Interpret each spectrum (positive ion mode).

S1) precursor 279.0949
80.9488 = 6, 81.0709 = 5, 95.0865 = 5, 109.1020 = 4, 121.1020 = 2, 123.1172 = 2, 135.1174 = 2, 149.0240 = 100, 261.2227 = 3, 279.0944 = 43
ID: Ion formula C18H16OP+; adduct and structure open. Much of the strong signal is not assigned to this ion. The spectrum may be mixed. Eluted at 12.9 min. CE 25.

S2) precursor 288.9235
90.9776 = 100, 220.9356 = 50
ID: Reads as inorganic or metal-containing ion. Confidence 0.80. Eluted at 12.9 min. CE 25.

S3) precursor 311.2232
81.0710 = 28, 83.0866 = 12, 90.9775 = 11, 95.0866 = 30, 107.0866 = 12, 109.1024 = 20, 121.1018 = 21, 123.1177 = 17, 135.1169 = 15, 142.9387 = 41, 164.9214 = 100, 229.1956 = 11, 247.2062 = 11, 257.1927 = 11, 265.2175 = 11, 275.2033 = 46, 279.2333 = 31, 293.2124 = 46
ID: Ion formula C18H31O4+; adduct and structure open. Confidence 0.97. The spectrum may be mixed. Eluted at 12.9 min. CE 25.
Peaks:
- 293.2124 = C18H29O3+
- 275.2033 = C18H27O2+
- 265.2175 = C17H29O2+
- 257.1927 = C18H25O+
- 123.1177 = C9H15+
- 109.1024 = C8H13+
- 107.0866 = C8H11+
- 95.0866 = C7H11+
- 83.0866 = C6H11+
- 81.0710 = C6H9+

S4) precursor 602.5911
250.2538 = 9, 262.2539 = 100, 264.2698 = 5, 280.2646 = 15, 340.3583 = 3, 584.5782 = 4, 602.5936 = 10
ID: Ion formula C40H76NO2+; adduct and structure open. Eluted at 12.9 min. CE 25.

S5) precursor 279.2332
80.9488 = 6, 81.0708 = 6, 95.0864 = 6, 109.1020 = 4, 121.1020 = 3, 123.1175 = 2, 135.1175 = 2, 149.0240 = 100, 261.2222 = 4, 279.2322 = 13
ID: Ion formula C18H31O2+; adduct and structure open. Possibly formed in the source. Much of the strong signal is not assigned to this ion. The spectrum may be mixed. Eluted at 13.0 min. CE 25.

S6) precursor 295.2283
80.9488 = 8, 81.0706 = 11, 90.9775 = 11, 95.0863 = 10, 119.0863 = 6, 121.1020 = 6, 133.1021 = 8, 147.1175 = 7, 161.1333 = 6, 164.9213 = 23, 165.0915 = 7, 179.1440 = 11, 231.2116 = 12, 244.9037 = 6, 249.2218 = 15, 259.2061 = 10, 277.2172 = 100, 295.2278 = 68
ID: Ion formula C18H31O3+; adduct and structure open. Eluted at 13.0 min. CE 25.

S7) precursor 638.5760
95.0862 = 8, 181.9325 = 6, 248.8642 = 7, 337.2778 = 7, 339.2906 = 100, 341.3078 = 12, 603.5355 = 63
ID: Ion formula C39H76NO5+; adduct and structure open. Eluted at 12.9 min. CE 25.

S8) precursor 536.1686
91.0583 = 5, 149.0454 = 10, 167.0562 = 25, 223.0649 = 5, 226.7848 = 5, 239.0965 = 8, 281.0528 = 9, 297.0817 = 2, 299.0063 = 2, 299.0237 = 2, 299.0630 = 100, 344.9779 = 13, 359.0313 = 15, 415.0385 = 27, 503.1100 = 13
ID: Reads as siloxane background ion. Confidence 0.95. Eluted at 13.0 min. CE 25.

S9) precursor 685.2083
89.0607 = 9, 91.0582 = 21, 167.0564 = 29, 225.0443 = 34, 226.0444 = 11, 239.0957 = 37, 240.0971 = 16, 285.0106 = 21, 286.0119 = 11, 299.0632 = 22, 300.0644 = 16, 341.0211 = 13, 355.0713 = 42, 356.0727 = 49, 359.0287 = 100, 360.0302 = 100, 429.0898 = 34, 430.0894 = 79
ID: Reads as siloxane background ion. Confidence 0.95. The spectrum may be mixed. Eluted at 13.0 min. CE 25.

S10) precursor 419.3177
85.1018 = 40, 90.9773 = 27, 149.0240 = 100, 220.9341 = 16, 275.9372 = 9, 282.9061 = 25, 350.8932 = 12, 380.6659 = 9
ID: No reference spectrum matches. Tentative formulas, best first: C26H43O4+, score 0.72. If right, neutral C26H42O4, [M+H]+. If C26H43O4+: peaks explained: 149.0240 C8H5O3+, 85.1018 C6H13+. Eluted at 13.0 min. CE 25.

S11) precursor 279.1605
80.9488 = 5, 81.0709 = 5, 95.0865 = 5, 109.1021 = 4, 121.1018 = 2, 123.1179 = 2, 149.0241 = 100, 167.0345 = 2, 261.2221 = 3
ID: Ion C16H23O4+, likely [M+H]+ of C16H22O4; structure open. Likely class: Benzene and substituted derivatives. Confidence 0.95. Eluted at 12.9 min. CE 25.
Peaks:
- 149.0241 = C8H5O3+
- 95.0865 = C7H11+
- 81.0709 = C6H9+
Candidates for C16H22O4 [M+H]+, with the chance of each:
- 30% Dibutyl phthalate, CCCCOC(=O)c1ccccc1C(=O)OCCCC
- 8% Diisobutyl phthalate, CC(C)COC(=O)c1ccccc1C(=O)OCC(C)C
- 62% other

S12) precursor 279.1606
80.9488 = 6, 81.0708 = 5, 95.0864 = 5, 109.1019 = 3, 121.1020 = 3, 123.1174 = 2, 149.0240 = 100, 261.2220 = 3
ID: Ion C16H23O4+, likely [M+H]+ of C16H22O4; structure open. Likely class: Benzene and substituted derivatives. Confidence 0.95. Eluted at 13.0 min. CE 25.
Peaks:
- 149.0240 = C8H5O3+
- 95.0864 = C7H11+
- 81.0708 = C6H9+
Candidates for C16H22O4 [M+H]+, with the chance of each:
- 30% Dibutyl phthalate, CCCCOC(=O)c1ccccc1C(=O)OCCCC
- 8% Diisobutyl phthalate, CC(C)COC(=O)c1ccccc1C(=O)OCC(C)C
- 62% other

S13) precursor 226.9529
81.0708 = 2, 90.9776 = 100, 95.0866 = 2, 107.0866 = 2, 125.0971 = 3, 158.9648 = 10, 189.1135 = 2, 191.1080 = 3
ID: Likely salt cluster ion: C3HO4F3Na3+. Confidence 0.97. Eluted at 12.9 min. CE 25.

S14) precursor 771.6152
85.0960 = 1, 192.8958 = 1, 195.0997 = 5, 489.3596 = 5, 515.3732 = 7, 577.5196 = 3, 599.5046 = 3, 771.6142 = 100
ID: Best ion formula, uncertain: C46H84NaO7+. Eluted at 13.0 min. CE 25.
Peaks:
- 771.6142 = precursor
- 599.5046 = C37H68NaO4+
- 577.5196 = C35H70NaO4+
- 515.3732 = C30H52NaO5+

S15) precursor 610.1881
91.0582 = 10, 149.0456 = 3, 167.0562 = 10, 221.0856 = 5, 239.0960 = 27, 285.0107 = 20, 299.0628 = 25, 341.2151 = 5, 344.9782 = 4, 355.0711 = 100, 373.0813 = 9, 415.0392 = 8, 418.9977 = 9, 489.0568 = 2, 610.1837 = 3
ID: Reads as siloxane background ion. Confidence 0.95. Eluted at 13.0 min. CE 25.

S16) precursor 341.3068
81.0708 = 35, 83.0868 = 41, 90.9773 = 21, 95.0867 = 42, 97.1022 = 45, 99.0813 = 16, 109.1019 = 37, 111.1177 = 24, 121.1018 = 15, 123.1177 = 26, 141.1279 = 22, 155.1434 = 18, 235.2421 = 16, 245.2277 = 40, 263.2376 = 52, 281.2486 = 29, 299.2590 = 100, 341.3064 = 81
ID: Ion C21H41O3+, likely [M+H]+ of C21H40O3; structure open. Confidence 0.82. Eluted at 12.9 min. CE 25.
Peaks:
- 341.3064 = precursor
- 245.2277 = C18H29+
- 155.1434 = C10H19O+
- 141.1279 = C9H17O+
- 123.1177 = C9H15+
- 111.1177 = C8H15+
- 109.1019 = C8H13+
- 99.0813 = C6H11O+
- 97.1022 = C7H13+
- 95.0867 = C7H11+
- 83.0868 = C6H11+
- 81.0708 = C6H9+

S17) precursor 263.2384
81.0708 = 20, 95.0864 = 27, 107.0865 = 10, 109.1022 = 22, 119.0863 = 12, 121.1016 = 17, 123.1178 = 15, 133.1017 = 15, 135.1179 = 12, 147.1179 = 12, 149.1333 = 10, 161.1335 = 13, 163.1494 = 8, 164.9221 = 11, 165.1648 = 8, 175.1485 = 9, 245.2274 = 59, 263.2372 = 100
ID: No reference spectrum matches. Tentative formulas, best first: C18H31O+, score 0.95. If C18H31O+: fragments: 245.2274 C18H29+, 165.1648 C12H21+, 163.1494 C12H19+, 161.1335 C12H17+, 149.1333 C11H17+, 147.1179 C11H15+, 135.1179 C10H15+, 133.1017 C10H13+, 123.1178 C9H15+, 119.0863 C9H11+, 109.1022 C8H13+, 107.0865 C8H11+, 95.0864 C7H11+, 81.0708 C6H9+. Eluted at 13.0 min. CE 25.

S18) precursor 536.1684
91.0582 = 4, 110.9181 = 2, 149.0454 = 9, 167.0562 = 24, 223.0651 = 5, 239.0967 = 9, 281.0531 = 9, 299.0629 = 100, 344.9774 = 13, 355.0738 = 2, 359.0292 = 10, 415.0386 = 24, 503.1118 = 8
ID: Reads as siloxane background ion. Confidence 0.95. Eluted at 12.9 min. CE 25.

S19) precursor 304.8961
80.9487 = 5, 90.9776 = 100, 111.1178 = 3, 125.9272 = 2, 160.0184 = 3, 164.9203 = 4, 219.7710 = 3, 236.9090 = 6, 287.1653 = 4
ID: Reads as inorganic or metal-containing ion. A better scan would help confirm this. Confidence 0.78. Eluted at 13.0 min. CE 25.

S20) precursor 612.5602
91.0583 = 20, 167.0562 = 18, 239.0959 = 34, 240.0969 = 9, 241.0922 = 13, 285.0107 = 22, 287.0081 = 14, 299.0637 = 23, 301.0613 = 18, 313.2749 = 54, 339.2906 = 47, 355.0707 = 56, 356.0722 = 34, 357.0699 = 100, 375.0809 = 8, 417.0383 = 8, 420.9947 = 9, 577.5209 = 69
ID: Ion formula C37H74NO5+; adduct and structure open. Much of the strong signal is not assigned to this ion. Eluted at 13.0 min. CE 25.

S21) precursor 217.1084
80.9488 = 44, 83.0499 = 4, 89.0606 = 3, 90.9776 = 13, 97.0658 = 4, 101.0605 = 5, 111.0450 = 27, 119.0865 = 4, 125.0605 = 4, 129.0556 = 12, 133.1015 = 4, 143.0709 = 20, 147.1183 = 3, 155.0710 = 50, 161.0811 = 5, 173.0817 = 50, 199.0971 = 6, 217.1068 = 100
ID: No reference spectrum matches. Formula: undetermined. Small ions: 147.1183 C11H15+, 129.0556 C6H9O3+, 125.0605 C7H9O2+, 111.0450 C6H7O2+, 101.0605 C5H9O2+, 97.0658 C6H9O+, 89.0606 C4H9O2+, 83.0499 C5H7O+. Eluted at 12.9 min. CE 25.

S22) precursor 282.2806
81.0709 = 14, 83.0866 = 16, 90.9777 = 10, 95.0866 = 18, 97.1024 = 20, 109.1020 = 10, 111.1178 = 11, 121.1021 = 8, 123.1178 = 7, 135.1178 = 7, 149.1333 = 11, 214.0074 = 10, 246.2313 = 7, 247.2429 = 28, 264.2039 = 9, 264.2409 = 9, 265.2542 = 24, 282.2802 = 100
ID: Ion formula C18H36NO+; adduct and structure open. Likely class: Fatty Acyls. Confidence 1.00. Eluted at 13.0 min. CE 25.
Peaks:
- 282.2802 = precursor
- 265.2542 = C18H33O+
- 149.1333 = C11H17+
- 135.1178 = C10H15+
- 123.1178 = C9H15+
- 111.1178 = C8H15+
- 109.1020 = C8H13+
- 97.1024 = C7H13+
- 95.0866 = C7H11+
- 83.0866 = C6H11+
- 81.0709 = C6H9+

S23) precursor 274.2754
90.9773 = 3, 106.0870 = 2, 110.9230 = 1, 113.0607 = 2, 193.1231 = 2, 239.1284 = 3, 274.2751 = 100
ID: Best ion formula, uncertain: C16H36NO2+. Eluted at 13.0 min. CE 25.

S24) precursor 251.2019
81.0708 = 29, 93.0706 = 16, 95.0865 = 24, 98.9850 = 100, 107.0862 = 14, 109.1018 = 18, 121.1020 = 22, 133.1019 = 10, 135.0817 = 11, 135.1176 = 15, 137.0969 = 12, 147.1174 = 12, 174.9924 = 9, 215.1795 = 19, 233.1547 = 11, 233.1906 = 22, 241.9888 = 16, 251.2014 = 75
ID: Ion formula C16H27O2+; adduct and structure open. Confidence 1.00. Eluted at 13.0 min. CE 25.
Peaks:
- 251.2014 = precursor
- 147.1174 = C11H15+
- 137.0969 = C9H13O+
- 135.1176 = C10H15+
- 135.0817 = C9H11O+
- 133.1019 = C10H13+
- 109.1018 = C8H13+
- 107.0862 = C8H11+
- 95.0865 = C7H11+
- 93.0706 = C7H9+
- 81.0708 = C6H9+

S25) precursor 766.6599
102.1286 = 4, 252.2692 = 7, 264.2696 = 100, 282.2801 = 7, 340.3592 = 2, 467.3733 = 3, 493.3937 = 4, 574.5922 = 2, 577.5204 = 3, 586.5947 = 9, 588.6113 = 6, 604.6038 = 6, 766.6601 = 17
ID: Ion formula C46H88NO7+; adduct and structure open. Eluted at 12.9 min. CE 25.

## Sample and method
Organism or sample type: Mus musculus
Acquired on: Thermo Q Exactive Plus Orbitrap
This injection: time: 16 weeks; method: positive mode, reversed phase C18; treatment: high-fat diet; genotype: LBP overexpression knock-in (LBP KI/KI); material: liver; chromatography: Reversed phase; ACQUITY UPLC CSH C18 (100 x 2.1mm,1.7um)
Title: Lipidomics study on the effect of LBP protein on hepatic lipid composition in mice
